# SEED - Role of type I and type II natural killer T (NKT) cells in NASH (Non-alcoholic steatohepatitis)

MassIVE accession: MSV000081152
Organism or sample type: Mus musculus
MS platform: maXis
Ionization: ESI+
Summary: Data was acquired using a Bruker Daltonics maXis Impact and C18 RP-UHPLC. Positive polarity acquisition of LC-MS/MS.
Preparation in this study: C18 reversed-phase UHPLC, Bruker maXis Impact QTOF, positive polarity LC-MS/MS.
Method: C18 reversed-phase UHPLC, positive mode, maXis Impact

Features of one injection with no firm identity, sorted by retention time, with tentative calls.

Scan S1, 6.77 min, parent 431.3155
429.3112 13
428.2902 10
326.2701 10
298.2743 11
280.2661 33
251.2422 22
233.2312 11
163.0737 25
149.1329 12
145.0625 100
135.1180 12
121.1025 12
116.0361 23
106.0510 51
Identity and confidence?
Small ions: 149.1329 C11H17+, 135.1180 C10H15+, 121.1025 C9H13+, 106.0510 C3H8NO3+.

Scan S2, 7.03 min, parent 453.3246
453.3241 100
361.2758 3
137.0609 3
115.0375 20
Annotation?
Tentative composition C26H45O6+. A better scan would help confirm this.

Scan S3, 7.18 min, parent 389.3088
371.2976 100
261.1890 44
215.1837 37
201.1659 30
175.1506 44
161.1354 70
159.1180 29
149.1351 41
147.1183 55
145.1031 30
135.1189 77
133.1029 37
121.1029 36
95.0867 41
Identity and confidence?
Tentative composition C25H41O3+. A better scan would help confirm this. Some main peaks are unassigned, so the spectrum may be mixed.

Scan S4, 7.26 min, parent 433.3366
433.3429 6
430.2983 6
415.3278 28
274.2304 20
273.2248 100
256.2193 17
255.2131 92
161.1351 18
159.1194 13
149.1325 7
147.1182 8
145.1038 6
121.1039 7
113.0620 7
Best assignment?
Small ions: 149.1325 C11H17+, 147.1182 C11H15+.

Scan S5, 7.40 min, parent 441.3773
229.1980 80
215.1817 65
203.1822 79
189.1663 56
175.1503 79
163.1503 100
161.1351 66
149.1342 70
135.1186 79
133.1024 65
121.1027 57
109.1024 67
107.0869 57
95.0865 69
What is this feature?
Tentative composition C30H49O2+. A better scan would help confirm this. Some main peaks are unassigned, so the spectrum may be mixed.

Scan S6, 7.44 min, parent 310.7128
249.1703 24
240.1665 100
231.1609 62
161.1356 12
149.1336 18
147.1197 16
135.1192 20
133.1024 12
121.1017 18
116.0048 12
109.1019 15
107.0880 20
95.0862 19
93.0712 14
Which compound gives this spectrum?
Small ions: 109.1019 C8H13+, 95.0862 C7H11+, 93.0712 C7H9+.

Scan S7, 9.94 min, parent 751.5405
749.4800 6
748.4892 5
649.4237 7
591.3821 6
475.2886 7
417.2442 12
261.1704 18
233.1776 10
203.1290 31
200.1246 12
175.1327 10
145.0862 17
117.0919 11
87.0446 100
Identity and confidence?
Small ions: 117.0919 C6H13O2+, 87.0446 C4H7O2+.

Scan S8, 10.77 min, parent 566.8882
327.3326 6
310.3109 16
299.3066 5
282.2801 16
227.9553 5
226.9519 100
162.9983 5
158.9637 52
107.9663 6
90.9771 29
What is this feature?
Likely inorganic or metal-containing ion. (p = 0.80)

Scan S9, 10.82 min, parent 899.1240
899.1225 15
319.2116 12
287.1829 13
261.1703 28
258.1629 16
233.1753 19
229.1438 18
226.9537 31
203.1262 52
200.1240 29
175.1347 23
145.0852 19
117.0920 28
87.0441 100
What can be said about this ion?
Small ions: 117.0920 C6H13O2+, 87.0441 C4H7O2+.

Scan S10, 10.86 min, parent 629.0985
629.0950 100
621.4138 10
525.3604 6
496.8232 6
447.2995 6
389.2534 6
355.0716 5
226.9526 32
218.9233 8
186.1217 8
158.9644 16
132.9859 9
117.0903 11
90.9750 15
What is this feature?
Likely inorganic or metal-containing ion. (p = 0.80)

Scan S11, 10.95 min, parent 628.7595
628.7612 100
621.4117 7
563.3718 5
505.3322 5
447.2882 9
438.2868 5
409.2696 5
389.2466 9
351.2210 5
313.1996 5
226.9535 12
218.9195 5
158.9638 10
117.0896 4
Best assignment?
Likely inorganic or metal-containing ion. A better scan would help confirm this. (p = 0.77)

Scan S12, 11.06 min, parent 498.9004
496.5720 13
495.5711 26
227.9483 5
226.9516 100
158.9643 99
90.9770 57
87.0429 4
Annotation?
Probably not a sample metabolite as such: salt cluster ion, C7H3O10F6Na6+. (p = 0.96)

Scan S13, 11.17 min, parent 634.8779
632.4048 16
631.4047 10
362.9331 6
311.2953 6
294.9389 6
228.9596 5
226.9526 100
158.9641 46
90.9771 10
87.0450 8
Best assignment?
Likely inorganic or metal-containing ion. (p = 0.80)

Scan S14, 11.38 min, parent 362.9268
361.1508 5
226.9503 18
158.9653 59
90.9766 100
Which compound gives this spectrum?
Likely inorganic or metal-containing ion. (p = 0.80)

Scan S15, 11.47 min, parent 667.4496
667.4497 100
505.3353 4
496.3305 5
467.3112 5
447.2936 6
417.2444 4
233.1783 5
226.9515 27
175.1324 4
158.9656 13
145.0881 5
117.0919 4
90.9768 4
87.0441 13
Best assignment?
Small ions: 117.0919 C6H13O2+, 87.0441 C4H7O2+.

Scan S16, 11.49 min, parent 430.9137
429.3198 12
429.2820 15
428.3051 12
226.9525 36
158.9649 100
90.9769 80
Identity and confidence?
Probably not a sample metabolite as such: salt cluster ion, C6H6O12Na7+. (p = 0.84)

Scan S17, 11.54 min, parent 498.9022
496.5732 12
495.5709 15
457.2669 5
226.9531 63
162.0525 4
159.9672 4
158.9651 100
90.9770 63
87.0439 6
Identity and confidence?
Probably not a sample metabolite as such: salt cluster ion, C7H3O10F6Na6+. (p = 0.96)

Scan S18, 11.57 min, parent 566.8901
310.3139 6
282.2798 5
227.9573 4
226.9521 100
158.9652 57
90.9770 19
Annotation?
Likely inorganic or metal-containing ion. (p = 0.80)

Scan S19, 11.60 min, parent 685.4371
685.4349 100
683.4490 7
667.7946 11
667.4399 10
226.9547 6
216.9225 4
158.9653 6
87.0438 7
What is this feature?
The ion is C42H63NaO4P+. Another ion of the same compound would help confirm this.

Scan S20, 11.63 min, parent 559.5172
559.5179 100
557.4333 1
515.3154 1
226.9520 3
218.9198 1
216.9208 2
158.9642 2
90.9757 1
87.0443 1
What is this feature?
The ion is C34H68N2NaO2+. Another ion of the same compound would help confirm this.

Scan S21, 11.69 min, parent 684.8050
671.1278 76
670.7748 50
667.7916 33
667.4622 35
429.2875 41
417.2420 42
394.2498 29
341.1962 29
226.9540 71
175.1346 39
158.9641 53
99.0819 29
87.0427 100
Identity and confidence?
Likely inorganic or metal-containing ion. A better scan would help confirm this. (p = 0.78)

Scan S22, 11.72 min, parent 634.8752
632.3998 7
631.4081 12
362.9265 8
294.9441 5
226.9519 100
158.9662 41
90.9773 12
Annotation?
Likely inorganic or metal-containing ion. (p = 0.80)

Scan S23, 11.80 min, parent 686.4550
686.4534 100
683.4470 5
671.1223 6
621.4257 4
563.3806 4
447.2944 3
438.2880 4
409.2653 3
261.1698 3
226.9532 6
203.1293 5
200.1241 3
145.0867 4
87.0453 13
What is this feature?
Small ions: 145.0867 C7H13O3+, 87.0453 C4H7O2+.

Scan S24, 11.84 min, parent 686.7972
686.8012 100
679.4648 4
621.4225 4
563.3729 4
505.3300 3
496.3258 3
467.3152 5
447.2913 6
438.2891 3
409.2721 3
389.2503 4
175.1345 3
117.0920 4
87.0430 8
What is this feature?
Likely inorganic or metal-containing ion. A better scan would help confirm this. (p = 0.75)

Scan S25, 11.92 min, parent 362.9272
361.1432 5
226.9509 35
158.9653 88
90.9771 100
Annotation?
Likely inorganic or metal-containing ion. (p = 0.80)

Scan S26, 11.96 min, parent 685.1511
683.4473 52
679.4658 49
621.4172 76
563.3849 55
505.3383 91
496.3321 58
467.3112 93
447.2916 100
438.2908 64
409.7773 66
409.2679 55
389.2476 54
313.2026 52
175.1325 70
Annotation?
Likely inorganic or metal-containing ion. A better scan would help confirm this. (p = 0.69)

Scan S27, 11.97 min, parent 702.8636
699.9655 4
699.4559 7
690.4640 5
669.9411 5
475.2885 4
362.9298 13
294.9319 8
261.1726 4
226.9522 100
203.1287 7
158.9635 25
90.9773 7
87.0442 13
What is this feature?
Probably not a sample metabolite as such: salt cluster ion, C7H14O21P2Na9+. (p = 0.82)

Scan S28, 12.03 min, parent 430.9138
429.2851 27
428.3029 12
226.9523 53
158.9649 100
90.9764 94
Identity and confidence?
Probably not a sample metabolite as such: salt cluster ion, C6H6O12Na7+. (p = 0.84)

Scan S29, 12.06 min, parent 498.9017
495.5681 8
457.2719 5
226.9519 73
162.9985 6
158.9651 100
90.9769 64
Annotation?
Probably not a sample metabolite as such: salt cluster ion, C7H3O10F6Na6+. (p = 0.96)
